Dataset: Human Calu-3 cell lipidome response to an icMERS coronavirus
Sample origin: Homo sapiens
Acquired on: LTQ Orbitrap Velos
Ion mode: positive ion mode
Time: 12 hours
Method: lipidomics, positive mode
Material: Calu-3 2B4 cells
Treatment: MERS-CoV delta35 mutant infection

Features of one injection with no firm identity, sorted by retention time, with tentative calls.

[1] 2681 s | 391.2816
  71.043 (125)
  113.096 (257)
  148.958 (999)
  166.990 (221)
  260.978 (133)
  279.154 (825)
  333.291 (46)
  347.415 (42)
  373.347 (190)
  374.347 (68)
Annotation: C24H39O4+; most likely C24H38O4 as [M+H]+. No structure assigned. Much of the strong signal is not assigned to this ion.

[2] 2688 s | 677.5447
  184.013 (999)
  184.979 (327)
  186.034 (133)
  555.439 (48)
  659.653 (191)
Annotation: Reads as inorganic or metal-containing ion. This scan alone may not settle the call.

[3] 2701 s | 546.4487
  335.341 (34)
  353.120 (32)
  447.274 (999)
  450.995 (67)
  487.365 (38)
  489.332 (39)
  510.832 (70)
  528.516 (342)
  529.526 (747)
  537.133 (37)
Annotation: Composition C34H60NO4+; not identified further. This scan alone may not settle the call. Much of the strong signal is not assigned to this ion.

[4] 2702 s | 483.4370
  95.085 (516) [C7H11+]
  97.100 (749) [C7H13+]
  111.116 (778) [C8H15+]
  146.973 (361)
  165.126 (375) [C11H17O+]
  275.269 (310)
  296.060 (338)
  375.360 (836)
  393.372 (999) [C26H49O2+]
  448.410 (455)
Annotation: Best ion formula, uncertain: C30H59O4+.

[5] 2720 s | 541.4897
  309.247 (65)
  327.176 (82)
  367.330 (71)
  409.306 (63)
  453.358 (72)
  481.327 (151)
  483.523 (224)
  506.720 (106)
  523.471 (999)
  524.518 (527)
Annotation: Best ion formula, uncertain: C32H65N2O4+. This scan alone may not settle the call. Much of the strong signal is not assigned to this ion.

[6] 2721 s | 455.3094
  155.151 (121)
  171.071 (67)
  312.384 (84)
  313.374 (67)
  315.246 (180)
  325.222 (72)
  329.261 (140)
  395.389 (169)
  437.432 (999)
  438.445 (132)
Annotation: Best ion formula, uncertain: C27H44NaO4+. This ion alone may not settle the call.

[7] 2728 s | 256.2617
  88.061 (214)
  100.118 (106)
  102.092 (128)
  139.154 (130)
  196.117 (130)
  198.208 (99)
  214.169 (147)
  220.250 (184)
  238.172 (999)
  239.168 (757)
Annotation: Best ion formula, uncertain: C16H34NO+. This scan alone may not settle the call. Much of the strong signal is not assigned to this ion.

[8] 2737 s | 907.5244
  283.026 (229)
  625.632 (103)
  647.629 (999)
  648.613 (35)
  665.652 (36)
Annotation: Composition C47H81NaO13P+; not identified further. This scan alone may not settle the call. Much of the strong signal is not assigned to this ion.

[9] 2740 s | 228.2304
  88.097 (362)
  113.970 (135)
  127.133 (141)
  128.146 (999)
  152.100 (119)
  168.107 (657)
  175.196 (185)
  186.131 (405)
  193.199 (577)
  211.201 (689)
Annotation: Best ion formula, uncertain: C14H30NO+. Much of the strong signal is not assigned to this ion.

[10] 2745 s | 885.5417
  313.255 (39)
  339.349 (40)
  369.251 (78)
  625.534 (999) [C45H69O+]
  867.661 (51)
Annotation: A weak lead: PI 38:5, C47H81O13P, [M+H]+. This scan alone may not settle the call.

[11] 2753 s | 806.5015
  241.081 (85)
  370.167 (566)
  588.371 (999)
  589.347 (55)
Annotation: Best ion formula, uncertain: C48H69N3NaO6+. This scan alone may not settle the call.

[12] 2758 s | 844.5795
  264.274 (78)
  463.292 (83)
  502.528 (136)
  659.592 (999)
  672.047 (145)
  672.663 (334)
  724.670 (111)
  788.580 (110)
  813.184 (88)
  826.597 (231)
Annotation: Best ion formula, uncertain: C49H83NO8P+.

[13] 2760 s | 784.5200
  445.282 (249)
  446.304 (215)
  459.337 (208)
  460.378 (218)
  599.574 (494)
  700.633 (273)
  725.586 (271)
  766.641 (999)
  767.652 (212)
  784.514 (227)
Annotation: Best ion formula, uncertain: C48H70N3O6+. This ion alone may not settle the call. Much of the strong signal is not assigned to this ion.

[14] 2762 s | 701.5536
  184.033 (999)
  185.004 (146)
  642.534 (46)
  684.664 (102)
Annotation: Best ion formula, uncertain: C39H78N2O6P+. This scan alone may not settle the call. Much of the strong signal is not assigned to this ion.

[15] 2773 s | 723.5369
  146.981 (126) [C2H5NaO4P+]
  500.481 (33)
  540.472 (999) [C34H63NNaO2+]
  664.465 (291) [C36H68NNaO6P+]
Annotation: A weak lead: SM 34:2;O2, C39H77N2O6P, [M+Na]+.

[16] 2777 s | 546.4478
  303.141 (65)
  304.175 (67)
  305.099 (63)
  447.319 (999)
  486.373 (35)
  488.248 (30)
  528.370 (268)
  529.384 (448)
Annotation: Best ion formula, uncertain: C34H60NO4+. This scan alone may not settle the call. Much of the strong signal is not assigned to this ion.

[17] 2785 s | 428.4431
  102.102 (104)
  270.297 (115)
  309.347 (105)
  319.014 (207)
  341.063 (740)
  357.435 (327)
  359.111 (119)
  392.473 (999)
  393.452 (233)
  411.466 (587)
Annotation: Composition C27H58NO2+; not identified further. This scan alone may not settle the call. Much of the strong signal is not assigned to this ion.

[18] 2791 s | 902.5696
  287.046 (391) [C15H12O4P+]
  455.398 (999)
  456.450 (577)
  469.368 (660) [C31H49O3+]
  470.472 (758) [C33H60N+]
  709.065 (298)
  817.605 (460)
  842.547 (213)
  844.659 (260)
  884.878 (146)
Annotation: Best ion formula, uncertain: C47H85NO13P+.

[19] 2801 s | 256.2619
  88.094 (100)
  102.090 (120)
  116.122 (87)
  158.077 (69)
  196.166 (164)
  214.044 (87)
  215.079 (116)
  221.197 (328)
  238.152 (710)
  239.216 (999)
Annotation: Best ion formula, uncertain: C16H34NO+. This scan alone may not settle the call. Much of the strong signal is not assigned to this ion.

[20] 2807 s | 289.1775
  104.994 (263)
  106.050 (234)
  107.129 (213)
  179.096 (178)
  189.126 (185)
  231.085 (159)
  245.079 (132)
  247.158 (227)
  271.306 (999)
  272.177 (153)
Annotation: Best ion formula, uncertain: C18H25O3+. Much of the strong signal is not assigned to this ion.

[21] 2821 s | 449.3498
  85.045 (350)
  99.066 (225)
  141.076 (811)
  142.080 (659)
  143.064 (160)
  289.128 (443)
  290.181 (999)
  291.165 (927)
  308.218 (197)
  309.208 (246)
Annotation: Small ions: 141.076 C5H9N4O+, 99.066 C3H7N4+.

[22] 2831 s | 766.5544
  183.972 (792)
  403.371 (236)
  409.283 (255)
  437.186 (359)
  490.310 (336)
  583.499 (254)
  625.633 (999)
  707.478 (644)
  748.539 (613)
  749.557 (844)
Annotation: Best ion formula, uncertain: C40H81NO10P+. This scan alone may not settle the call.

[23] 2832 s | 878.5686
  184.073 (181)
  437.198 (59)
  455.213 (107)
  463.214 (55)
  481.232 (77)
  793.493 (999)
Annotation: Best ion formula, uncertain: C45H85NO13P+. This ion alone may not settle the call.

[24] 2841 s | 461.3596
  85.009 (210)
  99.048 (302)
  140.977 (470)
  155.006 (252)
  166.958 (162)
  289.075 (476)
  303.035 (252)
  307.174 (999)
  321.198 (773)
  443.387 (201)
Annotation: Composition C29H49O4+; not identified further. This scan alone may not settle the call. Much of the strong signal is not assigned to this ion.

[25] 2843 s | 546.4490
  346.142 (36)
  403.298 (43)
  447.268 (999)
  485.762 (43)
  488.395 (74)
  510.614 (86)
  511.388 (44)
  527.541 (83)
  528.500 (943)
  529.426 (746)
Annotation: Best ion formula, uncertain: C34H60NO4+. This scan alone may not settle the call.

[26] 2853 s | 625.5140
  91.054 (282) [C7H7+]
  95.085 (433) [C7H11+]
  105.069 (218) [C8H9+]
  109.101 (290) [C8H13+]
  119.085 (291) [C9H11+]
  121.101 (211) [C9H13+]
  131.085 (261) [C10H11+]
  339.288 (235) [C21H39O3+]
  341.303 (999) [C21H41O3+]
  625.517 (603) [precursor]
Annotation: Best ion formula, uncertain: C41H69O4+.

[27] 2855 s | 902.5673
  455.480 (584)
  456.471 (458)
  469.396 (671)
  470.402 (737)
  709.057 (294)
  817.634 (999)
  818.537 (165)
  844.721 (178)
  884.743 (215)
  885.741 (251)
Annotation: Best ion formula, uncertain: C47H85NO13P+. This scan alone may not settle the call.

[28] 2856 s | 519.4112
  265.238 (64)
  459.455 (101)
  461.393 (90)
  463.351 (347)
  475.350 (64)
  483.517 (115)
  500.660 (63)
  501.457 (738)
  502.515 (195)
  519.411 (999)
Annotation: Best ion formula, uncertain: C31H55N2O4+. This scan alone may not settle the call.

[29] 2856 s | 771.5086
  95.085 (65) [C7H11+]
  109.101 (47) [C8H13+]
  120.966 (486)
  184.073 (129) [C9H12O4+•]
  195.002 (126) [C3H9NaO6P+]
  313.272 (999) [C19H37O3+]
  339.288 (945) [C21H39O3+]
  361.270 (55) [C21H38NaO3+]
  433.230 (197) [C19H39NaO7P+]
  459.246 (214) [C21H41NaO7P+]
Annotation: Best ion formula, uncertain: C40H77NaO10P+.

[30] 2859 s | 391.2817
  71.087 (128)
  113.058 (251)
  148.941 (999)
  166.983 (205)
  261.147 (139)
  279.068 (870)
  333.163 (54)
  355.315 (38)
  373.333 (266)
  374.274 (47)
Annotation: Best ion formula, uncertain: C24H39O4+. Much of the strong signal is not assigned to this ion.

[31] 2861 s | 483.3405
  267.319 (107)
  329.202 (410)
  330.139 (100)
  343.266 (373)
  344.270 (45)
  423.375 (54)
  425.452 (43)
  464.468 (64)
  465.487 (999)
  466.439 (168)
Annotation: Composition C29H48NaO4+; not identified further. This scan alone may not settle the call.

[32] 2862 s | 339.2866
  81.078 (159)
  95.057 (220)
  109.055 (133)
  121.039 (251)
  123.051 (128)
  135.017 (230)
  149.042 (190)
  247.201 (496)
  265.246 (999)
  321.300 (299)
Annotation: Best ion formula, uncertain: C21H39O3+. This scan alone may not settle the call. Much of the strong signal is not assigned to this ion.

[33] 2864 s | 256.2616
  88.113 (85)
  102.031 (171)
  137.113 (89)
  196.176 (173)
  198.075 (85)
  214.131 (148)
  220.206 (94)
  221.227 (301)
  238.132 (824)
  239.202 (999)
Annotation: Best ion formula, uncertain: C16H34NO+. Much of the strong signal is not assigned to this ion.

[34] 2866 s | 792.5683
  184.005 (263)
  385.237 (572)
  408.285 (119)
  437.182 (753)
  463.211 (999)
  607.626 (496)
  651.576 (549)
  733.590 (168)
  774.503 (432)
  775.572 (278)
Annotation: Best ion formula, uncertain: C42H83NO10P+.
